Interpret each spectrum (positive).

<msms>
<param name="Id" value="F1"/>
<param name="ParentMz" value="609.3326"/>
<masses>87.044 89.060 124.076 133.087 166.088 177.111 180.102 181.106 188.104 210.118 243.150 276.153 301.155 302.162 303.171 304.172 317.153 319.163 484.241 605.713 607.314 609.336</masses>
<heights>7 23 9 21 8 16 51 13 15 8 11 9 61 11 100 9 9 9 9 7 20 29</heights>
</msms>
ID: Fragments with one fitting formula: 124.076 C7H10NO+, 89.060 C4H9O2+, 87.044 C4H7O2+. Commonly read as 89.060 (polyethylene glycol unit), though other structures fit. Formula candidates: C30H49N4O7S+ (score 0.12, explains 94%). tR 4.1 min.

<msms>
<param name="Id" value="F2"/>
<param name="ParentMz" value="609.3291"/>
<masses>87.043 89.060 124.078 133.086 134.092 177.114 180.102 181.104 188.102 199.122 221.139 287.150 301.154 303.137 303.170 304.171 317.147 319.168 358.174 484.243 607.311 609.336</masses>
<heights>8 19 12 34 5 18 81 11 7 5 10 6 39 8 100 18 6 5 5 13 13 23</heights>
<assignment>"" "" "" "" "" "" "C10H14NO2+" "" "C7H14N3O3+" "" "" "C15H19N4O2+" "C17H21N2O3+" "C21H19O2+" "C17H23N2O3+" "" "" "" "" "C26H34N3O6+" "" ""</assignment>
</msms>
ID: Likely formula C33H44N4O7 ([M+H]+, ion C33H45N4O7+). Class: Tetrapyrroles and derivatives. tR 4.1 min.
Structure candidates for C33H44N4O7 [M+H]+, most likely first: CCC1=C(C)C(Cc2[nH]c(Cc3[nH]c(CC4NC(=O)C(C)=C4CCO)c(C)c3CCC(=O)O)c(CCC(=O)O)c2C)NC1=O, p=0.12; CCC1C(=O)NC(Cc2[nH]c(Cc3[nH]c(C=C4NC(=O)C(C)C4CC)c(C)c3CCC(=O)O)c(CCC(=O)O)c2C)C1=CO, p=0.03; not listed, p=0.85

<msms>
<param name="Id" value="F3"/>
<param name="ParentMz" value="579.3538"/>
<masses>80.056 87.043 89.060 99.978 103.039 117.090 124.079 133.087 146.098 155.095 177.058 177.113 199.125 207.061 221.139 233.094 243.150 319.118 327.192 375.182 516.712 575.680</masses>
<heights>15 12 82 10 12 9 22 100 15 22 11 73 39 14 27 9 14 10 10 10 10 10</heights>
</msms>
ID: Best ion formula, uncertain: C32H51O9+. tR 4.1 min.

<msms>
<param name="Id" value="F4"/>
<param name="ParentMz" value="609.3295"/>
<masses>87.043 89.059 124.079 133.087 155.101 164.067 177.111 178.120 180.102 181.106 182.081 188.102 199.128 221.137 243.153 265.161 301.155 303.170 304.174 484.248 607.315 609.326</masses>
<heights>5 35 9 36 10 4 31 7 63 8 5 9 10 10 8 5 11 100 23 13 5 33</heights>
<assignment>"" "" "" "" "" "C4H10N3O4+" "" "" "C10H14NO2+" "" "C9H12NO3+" "" "" "" "" "" "C17H21N2O3+" "C17H23N2O3+" "" "C31H34NO4+" "" "precursor"</assignment>
</msms>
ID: Likely formula C33H44N4O7 ([M+H]+, ion C33H45N4O7+). tR 4.1 min.

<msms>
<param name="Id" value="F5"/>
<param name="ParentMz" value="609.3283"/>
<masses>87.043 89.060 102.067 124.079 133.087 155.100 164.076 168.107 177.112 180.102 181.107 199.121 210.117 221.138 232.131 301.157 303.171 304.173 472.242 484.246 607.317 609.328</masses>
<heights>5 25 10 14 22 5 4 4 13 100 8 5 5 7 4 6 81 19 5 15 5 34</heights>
<assignment>"" "" "" "" "" "" "" "" "" "C10H14NO2+" "" "" "" "" "" "" "C17H23N2O3+" "" "" "" "" "precursor"</assignment>
</msms>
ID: Likely formula C33H44N4O7 ([M+H]+, ion C33H45N4O7+). Class: Tetrapyrroles and derivatives. tR 4.1 min.

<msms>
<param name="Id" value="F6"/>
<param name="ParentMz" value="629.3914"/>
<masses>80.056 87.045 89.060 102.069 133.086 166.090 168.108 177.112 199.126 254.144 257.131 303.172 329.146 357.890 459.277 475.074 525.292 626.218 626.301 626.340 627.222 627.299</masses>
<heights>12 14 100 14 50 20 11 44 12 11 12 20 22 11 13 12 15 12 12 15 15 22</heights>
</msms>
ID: Fragments with one fitting formula: 89.060 C4H9O2+. Commonly read as 89.060 (polyethylene glycol unit), though other structures fit. tR 4.1 min.

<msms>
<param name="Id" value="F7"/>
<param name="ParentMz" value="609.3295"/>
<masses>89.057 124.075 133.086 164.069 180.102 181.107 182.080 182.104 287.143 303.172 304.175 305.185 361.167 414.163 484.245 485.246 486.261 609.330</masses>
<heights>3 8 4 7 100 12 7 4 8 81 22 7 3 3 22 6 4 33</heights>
<assignment>"" "C7H10NO+" "" "" "C10H14NO2+" "" "" "" "C21H19O+" "C20H21N3+•" "" "C17H25N2O3+" "" "" "C26H34N3O6+" "" "" "precursor"</assignment>
</msms>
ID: Likely formula C33H44N4O7 ([M+H]+, ion C33H45N4O7+). Class: Tetrapyrroles and derivatives. tR 4.2 min.
Structure candidates for C33H44N4O7 [M+H]+, most likely first: CCC1=C(C)C(Cc2[nH]c(Cc3[nH]c(CC4NC(=O)C(C)=C4CCO)c(C)c3CCC(=O)O)c(CCC(=O)O)c2C)NC1=O, p=0.30; CC=C1C(=O)NC(Cc2[nH]c(Cc3[nH]c(=CC4NC(=O)C(C)C4CC)c(=CO)c3CCC(=O)O)c(CCC(=O)O)c2C)C1C, p=0.04; CCC1C(=O)NC(Cc2[nH]c(Cc3[nH]c(C=C4NC(=O)C(C)C4CC)c(C)c3CCC(=O)O)c(CCC(=O)O)c2C)C1=CO, p=0.04; not listed, p=0.62

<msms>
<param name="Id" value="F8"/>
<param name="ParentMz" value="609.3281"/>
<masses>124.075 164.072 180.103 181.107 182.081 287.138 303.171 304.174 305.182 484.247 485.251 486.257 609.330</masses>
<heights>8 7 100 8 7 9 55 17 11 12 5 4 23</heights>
<assignment>"C7H10NO+" "" "C10H14NO2+" "" "C9H12NO3+" "C16H19N2O3+" "C17H23N2O3+" "" "C12H25N4O5+" "C31H34NO4+" "" "" "precursor"</assignment>
</msms>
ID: Likely formula C33H44N4O7 ([M+H]+, ion C33H45N4O7+). Class: Tetrapyrroles and derivatives. tR 4.2 min.
Structure candidates for C33H44N4O7 [M+H]+, most likely first: CCC1=C(C)C(Cc2[nH]c(Cc3[nH]c(CC4NC(=O)C(C)=C4CCO)c(C)c3CCC(=O)O)c(CCC(=O)O)c2C)NC1=O, p=0.30; CC=C1C(=O)NC(Cc2[nH]c(Cc3[nH]c(=CC4NC(=O)C(C)C4CC)c(=CO)c3CCC(=O)O)c(CCC(=O)O)c2C)C1C, p=0.04; CCC1C(=O)NC(Cc2[nH]c(Cc3[nH]c(C=C4NC(=O)C(C)C4CC)c(C)c3CCC(=O)O)c(CCC(=O)O)c2C)C1=CO, p=0.04; not listed, p=0.62

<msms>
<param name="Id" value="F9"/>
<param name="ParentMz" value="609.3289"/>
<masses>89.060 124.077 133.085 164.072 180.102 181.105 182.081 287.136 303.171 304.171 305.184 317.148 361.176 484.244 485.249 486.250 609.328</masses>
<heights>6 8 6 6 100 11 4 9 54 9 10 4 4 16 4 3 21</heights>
<assignment>"" "" "" "" "C10H14NO2+" "" "C9H12NO3+" "" "C17H23N2O3+" "C21H22NO+" "" "C17H21N2O4+" "C19H25N2O5+" "C26H34N3O6+" "" "" "precursor"</assignment>
</msms>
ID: Likely formula C33H44N4O7 ([M+H]+, ion C33H45N4O7+). Class: Tetrapyrroles and derivatives. tR 4.2 min.
Structure candidates for C33H44N4O7 [M+H]+, most likely first: CCC1=C(C)C(Cc2[nH]c(Cc3[nH]c(CC4NC(=O)C(C)=C4CCO)c(C)c3CCC(=O)O)c(CCC(=O)O)c2C)NC1=O, p=0.30; CC=C1C(=O)NC(Cc2[nH]c(Cc3[nH]c(=CC4NC(=O)C(C)C4CC)c(=CO)c3CCC(=O)O)c(CCC(=O)O)c2C)C1C, p=0.04; CCC1C(=O)NC(Cc2[nH]c(Cc3[nH]c(C=C4NC(=O)C(C)C4CC)c(C)c3CCC(=O)O)c(CCC(=O)O)c2C)C1=CO, p=0.04; not listed, p=0.62

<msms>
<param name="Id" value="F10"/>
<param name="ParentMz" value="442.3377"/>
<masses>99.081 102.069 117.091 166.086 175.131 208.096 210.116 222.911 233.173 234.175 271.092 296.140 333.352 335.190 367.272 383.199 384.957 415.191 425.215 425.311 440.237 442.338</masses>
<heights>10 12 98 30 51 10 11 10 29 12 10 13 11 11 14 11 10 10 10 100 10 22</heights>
<assignment>"C6H11O+" "" "C6H13O2+" "C9H12NO2+" "" "" "" "" "" "" "" "" "" "" "" "" "" "" "" "C21H45O8+ loss of NH3" "" "precursor"</assignment>
</msms>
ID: Best ion formula, uncertain: C21H48NO8+. Class: Organooxygen compounds. tR 4.2 min.

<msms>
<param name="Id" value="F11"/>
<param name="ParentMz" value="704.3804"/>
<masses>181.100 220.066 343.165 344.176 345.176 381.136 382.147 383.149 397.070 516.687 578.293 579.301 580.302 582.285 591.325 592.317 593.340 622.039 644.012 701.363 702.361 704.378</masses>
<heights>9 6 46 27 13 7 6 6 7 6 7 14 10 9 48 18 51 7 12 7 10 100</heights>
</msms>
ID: Unassigned. tR 4.3 min.

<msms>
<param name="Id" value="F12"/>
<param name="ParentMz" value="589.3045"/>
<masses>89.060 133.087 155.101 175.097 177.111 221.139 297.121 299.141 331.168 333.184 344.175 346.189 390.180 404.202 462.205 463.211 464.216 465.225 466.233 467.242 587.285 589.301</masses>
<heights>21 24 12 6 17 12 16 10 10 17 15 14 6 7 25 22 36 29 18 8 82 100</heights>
<assignment>"" "" "" "" "" "" "C14H19NO6+•" "C20H17N3+•" "" "" "C22H22N3O+" "C19H26N2O4+•" "C23H24N3O3+" "" "C31H28NO3+" "C28H31O6+" "C26H30N3O5+" "" "C26H32N3O5+" "C28H35O6+" "" "precursor"</assignment>
</msms>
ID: Best ion formula, uncertain: C33H41N4O6+. This scan alone may not settle the call. tR 4.3 min.
Structure candidates for C33H40N4O6 [M+H]+, most likely first: C=CC1=C(C)C(CC2=NC(=Cc3[nH]c(CC4NC(=O)C(C)=C4CC)c(C)c3CCC(=O)O)C(CCC(=O)O)=C2C)NC1=O, p=0.24; CCC1=C(C)C(C=c2[nH]c(=Cc3[nH]c(CC4NC(=O)C(C)=C4CC)c(C)c3CCC(=O)O)c(CCC(=O)O)c2C)=NC1=O, p=0.03; not listed, p=0.73

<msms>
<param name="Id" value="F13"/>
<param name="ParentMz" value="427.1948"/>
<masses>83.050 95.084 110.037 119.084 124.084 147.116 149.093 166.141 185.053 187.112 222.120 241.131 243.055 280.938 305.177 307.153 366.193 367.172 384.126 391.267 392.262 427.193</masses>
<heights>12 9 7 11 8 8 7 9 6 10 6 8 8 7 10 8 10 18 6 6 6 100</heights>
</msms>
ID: Losses from the precursor: C2H4O2 to 367.172. Fragments with one fitting formula: 149.093 C5H13N2O3+, 83.050 C5H7O+. tR 4.3 min.

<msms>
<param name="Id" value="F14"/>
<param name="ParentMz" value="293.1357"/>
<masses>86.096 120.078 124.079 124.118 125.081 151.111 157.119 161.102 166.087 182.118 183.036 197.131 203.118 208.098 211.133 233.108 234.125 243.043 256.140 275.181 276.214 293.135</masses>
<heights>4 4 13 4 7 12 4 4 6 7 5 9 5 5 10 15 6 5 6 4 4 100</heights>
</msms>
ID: Fragments with one fitting formula: 86.096 C5H12N+. Commonly read as 86.096 (leucine or isoleucine immonium), though other structures fit. tR 4.3 min.

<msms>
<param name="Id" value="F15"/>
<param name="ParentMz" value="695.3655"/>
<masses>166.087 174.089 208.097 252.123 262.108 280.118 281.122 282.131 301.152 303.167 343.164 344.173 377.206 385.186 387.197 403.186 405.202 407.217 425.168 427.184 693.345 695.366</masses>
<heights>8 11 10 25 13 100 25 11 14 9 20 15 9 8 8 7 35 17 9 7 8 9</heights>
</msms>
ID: Fragments with one fitting formula: 166.087 C9H12NO2+. tR 4.3 min.

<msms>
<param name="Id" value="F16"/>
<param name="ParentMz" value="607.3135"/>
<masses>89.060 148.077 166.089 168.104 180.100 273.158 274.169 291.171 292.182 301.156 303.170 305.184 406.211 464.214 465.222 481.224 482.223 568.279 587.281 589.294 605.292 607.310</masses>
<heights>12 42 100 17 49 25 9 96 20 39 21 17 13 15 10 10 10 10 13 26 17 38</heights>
<assignment>"" "C9H10NO+" "" "" "" "" "" "C16H23N2O3+" "C19H22N3+" "C20H19N3+•" "C17H23N2O3+" "" "C21H30N2O6+•" "" "" "" "" "" "" "" "" "precursor"</assignment>
</msms>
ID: Likely formula C33H42N4O7 ([M+H]+, ion C33H43N4O7+). tR 4.3 min.

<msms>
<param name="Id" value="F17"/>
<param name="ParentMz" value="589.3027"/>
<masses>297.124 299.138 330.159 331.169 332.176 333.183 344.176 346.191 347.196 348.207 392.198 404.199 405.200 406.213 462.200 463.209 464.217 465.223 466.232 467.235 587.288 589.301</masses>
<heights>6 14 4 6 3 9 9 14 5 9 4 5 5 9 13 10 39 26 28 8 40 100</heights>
<assignment>"C17H17N2O3+" "C17H19N2O3+" "C21H20N3O+" "C23H23O2+" "C21H22N3O+" "C21H23N3O+•" "C22H22N3O+" "C22H24N3O+" "" "C22H26N3O+" "" "C26H28O4+•" "" "C24H28N3O3+" "C26H28N3O5+" "C26H29N3O5+•" "C26H30N3O5+" "" "C26H32N3O5+" "" "" "precursor"</assignment>
</msms>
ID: Likely formula C33H40N4O6 ([M+H]+, ion C33H41N4O6+). Class: Tetrapyrroles and derivatives. tR 4.4 min.
Structure candidates for C33H40N4O6 [M+H]+, most likely first: CC=C1C(=Cc2[nH]c(C=C3N=C(CC4NC(=O)C(CC)=C4C)C(C)=C3CCC(=O)O)c(CCC(=O)O)c2C)NC(=O)C1C (in silico), p=0.11; not listed, p=0.89

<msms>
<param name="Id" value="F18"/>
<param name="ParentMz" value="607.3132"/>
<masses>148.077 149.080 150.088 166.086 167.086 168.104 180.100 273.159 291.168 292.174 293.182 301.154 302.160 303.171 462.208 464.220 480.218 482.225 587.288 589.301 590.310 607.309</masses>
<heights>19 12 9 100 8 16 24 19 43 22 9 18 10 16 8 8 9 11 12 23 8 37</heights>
<assignment>"C9H10NO+" "" "C4H12N3O3+" "C9H12NO2+" "C13H11+" "" "" "C16H21N2O2+" "" "" "C11H25N4O5+" "C17H21N2O3+" "C14H24NO6+" "C17H23N2O3+" "C31H28NO3+" "" "C31H30NO4+" "" "" "C33H41N4O6+ loss of H2O" "" "precursor"</assignment>
</msms>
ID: Likely formula C33H42N4O7 ([M+H]+, ion C33H43N4O7+). tR 4.4 min.

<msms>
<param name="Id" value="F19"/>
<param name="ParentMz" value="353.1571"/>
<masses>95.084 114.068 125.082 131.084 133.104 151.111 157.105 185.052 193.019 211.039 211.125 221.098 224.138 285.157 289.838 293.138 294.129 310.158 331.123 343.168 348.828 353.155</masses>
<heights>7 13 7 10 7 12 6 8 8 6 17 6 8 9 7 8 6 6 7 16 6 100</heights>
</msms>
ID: Best ion formula, uncertain: C16H26NaO7+. tR 4.4 min.

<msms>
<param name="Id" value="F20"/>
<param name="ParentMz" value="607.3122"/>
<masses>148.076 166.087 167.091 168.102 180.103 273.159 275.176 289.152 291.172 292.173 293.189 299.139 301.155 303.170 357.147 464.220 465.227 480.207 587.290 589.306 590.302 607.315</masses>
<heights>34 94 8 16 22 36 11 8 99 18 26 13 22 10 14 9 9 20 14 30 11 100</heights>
<assignment>"C9H10NO+" "" "" "C9H14NO2+" "C10H14NO2+" "C16H21N2O2+" "C16H23N2O2+" "" "C19H21N3+•" "" "" "C17H19N2O3+" "C17H21N2O3+" "C17H23N2O3+" "C22H19N3O2+•" "" "C28H33O6+" "" "" "" "" "precursor"</assignment>
</msms>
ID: Likely formula C33H42N4O7 ([M+H]+, ion C33H43N4O7+). tR 4.4 min.

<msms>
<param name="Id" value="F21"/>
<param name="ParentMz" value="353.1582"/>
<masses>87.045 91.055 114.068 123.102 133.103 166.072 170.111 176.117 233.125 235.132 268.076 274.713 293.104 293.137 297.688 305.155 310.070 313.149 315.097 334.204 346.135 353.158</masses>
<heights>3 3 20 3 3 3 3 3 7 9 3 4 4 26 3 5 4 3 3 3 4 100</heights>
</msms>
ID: Composition C16H26NaO7+; not identified further. This scan alone may not settle the call. tR 4.4 min.

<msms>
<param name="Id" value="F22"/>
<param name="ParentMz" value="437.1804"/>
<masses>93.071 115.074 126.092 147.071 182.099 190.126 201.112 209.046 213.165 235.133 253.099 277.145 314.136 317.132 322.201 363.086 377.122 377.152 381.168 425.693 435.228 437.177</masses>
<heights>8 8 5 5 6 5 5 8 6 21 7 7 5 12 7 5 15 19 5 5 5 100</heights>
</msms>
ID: Best ion formula, uncertain: C20H30NaO9+. This scan alone may not settle the call. tR 4.4 min.

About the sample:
Organism or sample type: Homo sapiens
MS platform: maXis
Preparation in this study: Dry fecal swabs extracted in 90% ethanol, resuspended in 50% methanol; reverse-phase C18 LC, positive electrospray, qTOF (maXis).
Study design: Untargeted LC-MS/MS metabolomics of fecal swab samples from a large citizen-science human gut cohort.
Material: feces
Extract: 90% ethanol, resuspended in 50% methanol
Clinical group: unhealthy (not otherwise specified)
Study: AmericanGut3K dataset
